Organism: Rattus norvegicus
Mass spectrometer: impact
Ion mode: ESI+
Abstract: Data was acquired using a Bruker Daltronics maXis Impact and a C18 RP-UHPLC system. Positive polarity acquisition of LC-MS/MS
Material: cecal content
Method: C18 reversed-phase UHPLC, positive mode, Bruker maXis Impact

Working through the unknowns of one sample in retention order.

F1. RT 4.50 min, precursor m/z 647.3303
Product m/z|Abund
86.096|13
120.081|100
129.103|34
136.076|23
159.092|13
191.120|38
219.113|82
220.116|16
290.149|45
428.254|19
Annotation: Small ions: 159.092 C10H11N2+, 129.103 C6H13N2O+, 120.081 C8H10N+, 86.096 C5H12N+. Possible markers: 120.081 (phenylalanine immonium). Formula: undetermined. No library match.

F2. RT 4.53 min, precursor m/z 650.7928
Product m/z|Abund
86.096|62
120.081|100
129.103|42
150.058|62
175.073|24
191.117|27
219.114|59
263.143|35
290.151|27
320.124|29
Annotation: Small ions: 120.081 C8H10N+, 86.096 C5H12N+. Possible markers: 120.081 (phenylalanine immonium), 86.096 (leucine or isoleucine immonium). Formula: undetermined. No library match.

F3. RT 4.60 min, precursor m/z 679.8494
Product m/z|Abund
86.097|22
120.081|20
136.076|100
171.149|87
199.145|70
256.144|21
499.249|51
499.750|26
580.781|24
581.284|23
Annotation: Small ions: 120.081 C8H10N+, 86.097 C5H12N+. Possible markers: 120.081 (phenylalanine immonium), 86.097 (leucine or isoleucine immonium). Formula: undetermined. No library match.

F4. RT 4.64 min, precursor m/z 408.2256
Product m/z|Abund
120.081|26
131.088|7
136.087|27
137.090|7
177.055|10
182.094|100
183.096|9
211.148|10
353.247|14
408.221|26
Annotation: Small ions: 120.081 C8H10N+. Possible markers: 120.081 (phenylalanine immonium). Formula: undetermined. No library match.

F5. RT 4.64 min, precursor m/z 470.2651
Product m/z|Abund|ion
86.096|16|C5H12N+
110.072|43|C5H8N3+
156.078|100|C6H10N3O2+
166.091|11|
182.095|12|C10H14O3+•
344.175|33|C19H24N2O4+•
345.182|98|C19H25N2O4+
346.184|23|
468.307|50|
470.265|35|C26H36N3O5+ precursor
Annotation: Best ion formula, uncertain: C26H36N3O5+. Possibly formed in the source.

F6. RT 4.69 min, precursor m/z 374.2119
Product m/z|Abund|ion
86.096|10|C5H12N+
102.037|21|C4H8NS+
119.085|5|C9H11+
120.083|6|
172.079|25|C8H14NOS+
215.122|100|C10H19N2OS+
216.126|22|
217.118|6|C9H17N2O4+
243.118|5|
374.214|5|C17H32N3O4S+ precursor
Annotation: Best ion formula, uncertain: C17H32N3O4S+. A better scan would help confirm this.

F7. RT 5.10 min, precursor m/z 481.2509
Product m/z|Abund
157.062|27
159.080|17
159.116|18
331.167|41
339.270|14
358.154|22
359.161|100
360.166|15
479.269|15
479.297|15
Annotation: Small ions: 159.116 C12H15+. Formula: undetermined. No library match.

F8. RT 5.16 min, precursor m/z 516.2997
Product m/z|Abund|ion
126.022|35|C2H8NO3S+
157.062|77|
227.142|35|C16H19O+
319.243|25|C24H31+
337.254|59|C24H33O+
375.089|23|
439.153|20|
457.162|20|
462.269|100|C26H40NO4S+ (3 H2O lost)
463.272|28|
Annotation: [M+H]+ of C26H45NO7S; a weak lead is Taurocholic acid, CC(CCC(=O)NCCS(=O)(=O)O)C1CCC2C3C(O)CC4CC(O)CCC4(C)C3CC(O)C12C or something close to it. Likely class: Steroids and steroid derivatives.

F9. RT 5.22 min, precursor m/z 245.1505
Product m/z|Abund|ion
69.070|51|C5H9+
87.019|18|C2H3N2O2+
87.080|14|C5H11O+
97.028|24|C5H5O2+
111.117|40|C8H15+
114.055|18|C5H8NO2+
115.039|12|C5H7O3+
139.112|100|C9H15O+
156.139|29|C9H18NO+ (C2H3NO3 lost)
157.123|13|C9H17O2+ (C2H4N2O2 lost)
Annotation: Tentatively 2-(carbamoylcarbamoyl)-2-ethyl-3-methylhexanoic acid, CCCC(C)C(CC)(C(=O)O)C(=O)NC(N)=O (C11H20N2O4, [M+H]+). Likely class: Carboxylic acids and derivatives.
Candidates for C11H20N2O4 [M+H]+, with the chance of each: 2-(carbamoylcarbamoyl)-2-ethyl-3-methylhexanoic acid, CCCC(C)C(CC)(C(=O)O)C(=O)NC(N)=O, p=63% | something else, p=37%

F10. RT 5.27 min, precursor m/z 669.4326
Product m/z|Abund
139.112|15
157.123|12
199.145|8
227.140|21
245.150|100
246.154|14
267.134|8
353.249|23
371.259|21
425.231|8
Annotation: Small ions: 157.123 C9H17O2+, 139.112 C9H15O+. Formula: undetermined. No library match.

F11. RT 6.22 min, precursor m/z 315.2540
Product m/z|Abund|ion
81.070|69|C6H9+
93.070|29|C7H9+
95.085|100|C7H11+
107.086|34|C8H11+
109.101|83|C8H13+
121.101|38|C9H13+
135.117|33|C10H15+
147.118|24|C11H15+
161.133|23|C12H17+
261.223|23|C18H29O+ (3 H2O lost)
Annotation: C18H35O4+; most likely C18H34O4 as [M+H]+. No structure assigned. A better scan would help confirm this.

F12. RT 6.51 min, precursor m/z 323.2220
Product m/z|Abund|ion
121.101|5|C9H13+
123.043|100|C7H7O2+
124.046|12|
137.059|11|C8H9O2+
149.060|6|C9H9O2+
277.219|5|
Annotation: C19H31O4+; most likely C19H30O4 as [M+H]+. No structure assigned. A better scan would help confirm this.

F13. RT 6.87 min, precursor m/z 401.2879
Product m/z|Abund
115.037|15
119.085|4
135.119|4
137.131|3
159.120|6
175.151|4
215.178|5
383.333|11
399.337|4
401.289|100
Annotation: Best ion formula, uncertain: C20H42NaO6+. A better scan would help confirm this.

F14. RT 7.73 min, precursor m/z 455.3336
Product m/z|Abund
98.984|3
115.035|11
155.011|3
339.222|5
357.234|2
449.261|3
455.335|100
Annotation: Best ion formula, uncertain: C24H48NaO6+. A better scan would help confirm this.

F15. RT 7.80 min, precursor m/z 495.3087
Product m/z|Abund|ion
98.984|33|H4O4P+
155.011|100|C3H8O5P+
156.014|4|
173.022|12|C3H10O6P+
184.077|4|
229.046|5|C6H14O7P+
451.323|3|
Annotation: C24H48O8P+; most likely C24H47O8P as [M+H]+. No structure assigned. Likely class: Glycerophospholipids. A better scan would help confirm this.

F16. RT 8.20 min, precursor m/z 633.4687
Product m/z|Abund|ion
319.225|14|C18H32NaO3+
320.235|3|
337.236|100|C18H34NaO4+
338.240|19|
631.451|5|
633.472|30|C36H66NaO7+ precursor
Annotation: Best ion formula, uncertain: C36H66NaO7+. A better scan would help confirm this.

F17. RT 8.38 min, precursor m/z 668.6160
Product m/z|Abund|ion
89.059|6|
283.265|73|C18H35O2+
284.267|14|
297.284|5|
311.295|100|C20H39O2+
312.297|17|
668.621|47|C41H82NO5+ precursor
Annotation: Best ion formula, uncertain: C41H82NO5+.

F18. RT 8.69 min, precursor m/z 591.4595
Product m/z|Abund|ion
293.209|13|C16H30NaO3+
294.212|3|
321.241|11|
322.242|2|
591.459|100|C34H64NaO6+ precursor
Annotation: Best ion formula, uncertain: C34H64NaO6+. A better scan would help confirm this.
Candidates for C34H64O6 [M+Na]+, with the chance of each: 4,7-di(nonanoyloxy)heptyl nonanoate, CCCCCCCCC(=O)OCCCC(CCCOC(=O)CCCCCCCC)OC(=O)CCCCCCCC, p=17% | something else, p=83%

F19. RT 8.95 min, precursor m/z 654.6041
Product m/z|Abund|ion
283.264|100|C18H35O2+
284.269|25|
309.280|4|
311.295|86|C20H39O2+
312.298|24|
370.334|37|C22H44NO3+
371.340|11|
398.363|44|C24H48NO3+
399.367|10|
654.603|88|C40H80NO5+ precursor
Annotation: C40H80NO5+; most likely C40H79NO5 as [M+H]+. No structure assigned. Likely class: Fatty Acyls.
Candidates for C40H79NO5 [M+H]+, with the chance of each: CCCCCCCCCCCCCCCCCC(=O)OCCN(CCO)CCOC(=O)CCCCCCCCCCCCCCC (in silico), p=22% | something else, p=78%

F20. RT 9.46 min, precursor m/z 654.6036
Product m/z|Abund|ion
283.206|4|
283.263|69|C18H35O2+
284.268|11|
311.296|100|C20H39O2+
312.298|15|
370.333|31|C22H44NO3+
371.331|8|
398.366|30|C24H48NO3+
399.365|9|
654.605|89|C40H80NO5+ precursor
Annotation: C40H80NO5+; most likely C40H79NO5 as [M+H]+. No structure assigned.
Candidates for C40H79NO5 [M+H]+, with the chance of each: CCCCCCCCCCCCCCCCCC(=O)OCCN(CCO)CCOC(=O)CCCCCCCCCCCCCCC (in silico), p=22% | something else, p=78%

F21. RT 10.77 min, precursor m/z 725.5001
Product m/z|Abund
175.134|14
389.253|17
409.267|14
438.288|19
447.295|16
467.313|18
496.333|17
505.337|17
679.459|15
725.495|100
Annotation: Mass differences fit C2H6O to 679.459. Formula: undetermined. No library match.
